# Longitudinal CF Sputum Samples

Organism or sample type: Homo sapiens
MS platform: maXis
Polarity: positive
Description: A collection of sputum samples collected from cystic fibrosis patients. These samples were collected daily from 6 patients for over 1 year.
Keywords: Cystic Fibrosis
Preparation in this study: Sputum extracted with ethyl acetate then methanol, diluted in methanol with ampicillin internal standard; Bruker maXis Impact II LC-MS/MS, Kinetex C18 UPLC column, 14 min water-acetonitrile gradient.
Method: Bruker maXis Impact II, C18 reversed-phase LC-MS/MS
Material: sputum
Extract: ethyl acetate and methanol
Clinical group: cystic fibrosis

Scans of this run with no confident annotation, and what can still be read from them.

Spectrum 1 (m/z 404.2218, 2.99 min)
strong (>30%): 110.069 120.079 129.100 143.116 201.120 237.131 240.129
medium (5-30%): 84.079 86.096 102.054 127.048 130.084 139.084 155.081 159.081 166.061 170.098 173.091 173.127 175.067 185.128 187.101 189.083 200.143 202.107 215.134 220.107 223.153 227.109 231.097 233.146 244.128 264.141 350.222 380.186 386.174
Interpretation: Fragments with one fitting formula: 173.091 C7H13N2O3+, 155.081 C7H11N2O2+, 102.054 C4H8NO2+, 86.096 C5H12N+.

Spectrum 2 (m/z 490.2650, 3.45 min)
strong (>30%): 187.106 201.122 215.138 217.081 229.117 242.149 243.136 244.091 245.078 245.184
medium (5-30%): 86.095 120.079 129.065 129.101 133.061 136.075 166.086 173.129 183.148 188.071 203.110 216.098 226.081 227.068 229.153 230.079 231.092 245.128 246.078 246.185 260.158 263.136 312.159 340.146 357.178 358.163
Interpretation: Ion formula probably C24H36N5O6+.
Peaks:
  m/z 357.178 C20H25N2O4+
  m/z 312.159 C19H22NO3+
  m/z 263.136 C14H19N2O3+
  m/z 260.158 C11H22N3O4+
  m/z 246.078 C16H10N2O+•
  m/z 245.184 C12H25N2O3+
  m/z 245.128 C14H17N2O2+
  m/z 244.091 C9H14N3O5+
  m/z 243.136 C16H19O2+
  m/z 242.149 C11H20N3O3+
  m/z 230.079 C13H12NO3+
  m/z 229.153 C11H21N2O3+
  m/z 229.117 C10H17N2O4+
  m/z 226.081 C9H12N3O4+
  m/z 217.081 C8H13N2O5+
  m/z 215.138 C10H19N2O3+
  m/z 201.122 C9H17N2O3+
  m/z 187.106 C8H15N2O3+
  m/z 183.148 C10H19N2O+
  m/z 166.086 C9H12NO2+
  m/z 136.075 C8H10NO+
  m/z 129.101 C6H13N2O+
  m/z 129.065 C5H9N2O2+
  m/z 86.095 C5H12N+

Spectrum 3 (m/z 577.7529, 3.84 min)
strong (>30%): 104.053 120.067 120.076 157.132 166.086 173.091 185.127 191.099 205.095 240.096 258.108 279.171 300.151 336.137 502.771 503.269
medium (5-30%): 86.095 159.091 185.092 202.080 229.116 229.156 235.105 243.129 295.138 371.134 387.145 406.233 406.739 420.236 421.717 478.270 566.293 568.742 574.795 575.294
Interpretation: Fragments with one fitting formula: 166.086 C9H12NO2+, 86.095 C5H12N+. Often a marker: 86.095 (leucine or isoleucine immonium); isomers are possible.

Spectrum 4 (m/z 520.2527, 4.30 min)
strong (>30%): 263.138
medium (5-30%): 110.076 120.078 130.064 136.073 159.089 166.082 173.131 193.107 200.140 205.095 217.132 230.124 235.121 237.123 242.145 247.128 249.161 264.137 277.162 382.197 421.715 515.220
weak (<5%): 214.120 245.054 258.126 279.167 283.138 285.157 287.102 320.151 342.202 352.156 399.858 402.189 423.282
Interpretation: Fragments with one fitting formula: 173.131 C13H17+, 130.064 C9H8N+.

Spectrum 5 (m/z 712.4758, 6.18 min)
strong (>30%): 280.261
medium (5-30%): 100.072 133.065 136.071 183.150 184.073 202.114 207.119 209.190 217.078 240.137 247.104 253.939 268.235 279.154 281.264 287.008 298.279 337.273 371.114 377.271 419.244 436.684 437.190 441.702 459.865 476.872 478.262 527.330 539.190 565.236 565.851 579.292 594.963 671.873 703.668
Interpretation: No confident match or formula.

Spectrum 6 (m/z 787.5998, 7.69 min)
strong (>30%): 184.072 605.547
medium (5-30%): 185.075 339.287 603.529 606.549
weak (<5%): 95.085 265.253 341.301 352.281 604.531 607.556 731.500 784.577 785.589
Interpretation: Ion formula probably C44H85NO8P+. Class: Glycerophospholipids. What was isolated is the M+1 isotope of that ion.

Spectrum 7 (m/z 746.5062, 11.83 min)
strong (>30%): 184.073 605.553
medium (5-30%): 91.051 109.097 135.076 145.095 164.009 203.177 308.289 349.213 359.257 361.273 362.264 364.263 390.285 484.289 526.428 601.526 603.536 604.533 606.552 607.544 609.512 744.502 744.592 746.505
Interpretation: Composition C41H74NNaO7P+; not identified further. This ion alone may not settle the call.

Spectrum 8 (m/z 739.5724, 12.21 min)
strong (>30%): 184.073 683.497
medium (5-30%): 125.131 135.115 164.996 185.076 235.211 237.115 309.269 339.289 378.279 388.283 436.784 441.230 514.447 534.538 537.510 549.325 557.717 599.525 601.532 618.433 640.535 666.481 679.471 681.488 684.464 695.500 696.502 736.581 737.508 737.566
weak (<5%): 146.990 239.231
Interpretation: Ion formula probably C42H80N2O6P+.

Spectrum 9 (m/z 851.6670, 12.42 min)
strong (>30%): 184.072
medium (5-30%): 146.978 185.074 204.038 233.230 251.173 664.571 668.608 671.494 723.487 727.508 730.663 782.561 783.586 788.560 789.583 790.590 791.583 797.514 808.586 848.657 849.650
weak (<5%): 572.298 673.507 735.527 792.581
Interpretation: Probably PC O-42:5, C50H92NO7P, as [M+H]+. What was isolated is the M+1 isotope of that ion.
